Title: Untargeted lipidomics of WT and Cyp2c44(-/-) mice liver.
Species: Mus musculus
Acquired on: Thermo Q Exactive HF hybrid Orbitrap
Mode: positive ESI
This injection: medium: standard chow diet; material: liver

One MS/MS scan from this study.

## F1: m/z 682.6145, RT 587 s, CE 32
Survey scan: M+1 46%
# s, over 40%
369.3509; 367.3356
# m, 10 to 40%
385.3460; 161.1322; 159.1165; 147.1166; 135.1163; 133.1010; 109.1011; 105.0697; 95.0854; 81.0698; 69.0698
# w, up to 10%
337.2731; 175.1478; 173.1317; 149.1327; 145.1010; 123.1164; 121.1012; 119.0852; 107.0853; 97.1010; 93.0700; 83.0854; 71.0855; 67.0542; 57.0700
Ion C45H80NO3+, likely [M+NH4]+ of C45H76O3; structure open. Likely class: Steroids and steroid derivatives. Confidence 0.74.
Peak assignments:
  m/z 57.0700 C4H9+
  m/z 67.0542 C5H7+
  m/z 69.0698 C5H9+
  m/z 71.0855 C5H11+
  m/z 81.0698 C6H9+
  m/z 83.0854 C6H11+
  m/z 93.0700 C7H9+
  m/z 95.0854 C7H11+
  m/z 97.1010 C7H13+
  m/z 105.0697 C8H9+
  m/z 107.0853 C8H11+
  m/z 109.1011 C8H13+
  m/z 119.0852 C9H11+
  m/z 133.1010 C10H13+
  m/z 135.1163 C10H15+
  m/z 145.1010 C11H13+
  m/z 147.1166 C11H15+
  m/z 149.1327 C11H17+
  m/z 159.1165 C12H15+
  m/z 161.1322 C12H17+
  m/z 173.1317 C13H17+
  m/z 175.1478 C13H19+
  m/z 337.2731 C21H37O3+
  m/z 367.3356 C27H43+
  m/z 369.3509 C27H45+
  m/z 385.3460 C27H45O+
